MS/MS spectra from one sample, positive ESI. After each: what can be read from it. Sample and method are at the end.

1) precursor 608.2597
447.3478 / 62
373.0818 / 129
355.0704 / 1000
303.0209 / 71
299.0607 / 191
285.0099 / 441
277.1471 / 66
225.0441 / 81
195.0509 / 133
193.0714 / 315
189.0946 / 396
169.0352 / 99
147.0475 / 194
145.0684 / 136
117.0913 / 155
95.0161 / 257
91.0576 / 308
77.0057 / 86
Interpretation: Reads as siloxane background ion. Elutes at 11.3 min.

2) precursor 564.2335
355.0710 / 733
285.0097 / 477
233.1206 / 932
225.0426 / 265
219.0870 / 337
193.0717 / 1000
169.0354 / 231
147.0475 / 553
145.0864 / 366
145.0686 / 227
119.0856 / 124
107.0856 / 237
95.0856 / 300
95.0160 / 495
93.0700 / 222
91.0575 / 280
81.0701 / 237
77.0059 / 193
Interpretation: By mass alone: 145.0864 C7H13O3+, 119.0856 C9H11+, 107.0856 C8H11+, 95.0856 C7H11+, 93.0700 C7H9+, 81.0701 C6H9+. Elutes at 11.3 min.

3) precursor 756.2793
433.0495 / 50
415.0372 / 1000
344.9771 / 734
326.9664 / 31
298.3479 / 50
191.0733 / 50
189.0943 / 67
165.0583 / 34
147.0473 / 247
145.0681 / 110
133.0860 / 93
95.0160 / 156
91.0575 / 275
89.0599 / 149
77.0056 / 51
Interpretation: By mass alone: 133.0860 C6H13O3+, 89.0599 C4H9O2+. Elutes at 11.3 min.

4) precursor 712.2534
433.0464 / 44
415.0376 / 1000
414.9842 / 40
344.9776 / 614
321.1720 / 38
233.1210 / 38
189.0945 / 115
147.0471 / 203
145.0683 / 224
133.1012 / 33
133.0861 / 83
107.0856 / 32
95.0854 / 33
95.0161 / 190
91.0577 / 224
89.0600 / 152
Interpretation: By mass alone: 133.0861 C6H13O3+, 89.0600 C4H9O2+. Elutes at 11.3 min.

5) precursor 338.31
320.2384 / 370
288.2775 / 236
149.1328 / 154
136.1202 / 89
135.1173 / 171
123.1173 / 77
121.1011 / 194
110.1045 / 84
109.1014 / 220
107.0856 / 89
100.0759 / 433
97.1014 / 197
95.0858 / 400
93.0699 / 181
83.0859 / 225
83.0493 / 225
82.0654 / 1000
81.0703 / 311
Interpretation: By mass alone: 135.1173 C10H15+, 123.1173 C9H15+, 121.1011 C9H13+, 109.1014 C8H13+, 107.0856 C8H11+, 100.0759 C5H10NO+, 97.1014 C7H13+, 95.0858 C7H11+, 93.0699 C7H9+, 83.0859 C6H11+, 83.0493 C5H7O+, 82.0654 C5H8N+, 81.0703 C6H9+. Elutes at 11.4 min.

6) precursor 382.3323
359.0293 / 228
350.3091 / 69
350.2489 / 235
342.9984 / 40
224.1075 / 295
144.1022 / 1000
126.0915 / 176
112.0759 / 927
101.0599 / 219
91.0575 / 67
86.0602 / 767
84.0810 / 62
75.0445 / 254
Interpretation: By mass alone: 144.1022 C7H14NO2+, 126.0915 C7H12NO+, 112.0759 C6H10NO+, 101.0599 C5H9O2+, 86.0602 C4H8NO+, 84.0810 C5H10N+, 75.0445 C3H7O2+. Elutes at 11.5 min.

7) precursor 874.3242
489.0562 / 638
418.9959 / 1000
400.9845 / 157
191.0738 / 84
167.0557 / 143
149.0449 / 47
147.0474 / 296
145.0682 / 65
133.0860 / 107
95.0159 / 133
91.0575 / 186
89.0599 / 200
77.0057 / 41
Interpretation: By mass alone: 133.0860 C6H13O3+, 89.0599 C4H9O2+. Elutes at 11.6 min.

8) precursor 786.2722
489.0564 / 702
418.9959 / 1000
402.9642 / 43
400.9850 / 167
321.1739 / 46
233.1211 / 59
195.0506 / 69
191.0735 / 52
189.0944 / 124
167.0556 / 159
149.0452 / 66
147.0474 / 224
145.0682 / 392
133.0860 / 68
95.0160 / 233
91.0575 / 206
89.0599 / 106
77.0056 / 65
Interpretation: By mass alone: 149.0452 C5H9O5+, 133.0860 C6H13O3+, 89.0599 C4H9O2+. Elutes at 11.6 min.

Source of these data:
Source given for the study: environmental samples
MS platform: Q Exactive
Material: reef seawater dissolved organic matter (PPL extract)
Extract: solid-phase extraction (PPL)
Setting: coral reef, Moorea
Data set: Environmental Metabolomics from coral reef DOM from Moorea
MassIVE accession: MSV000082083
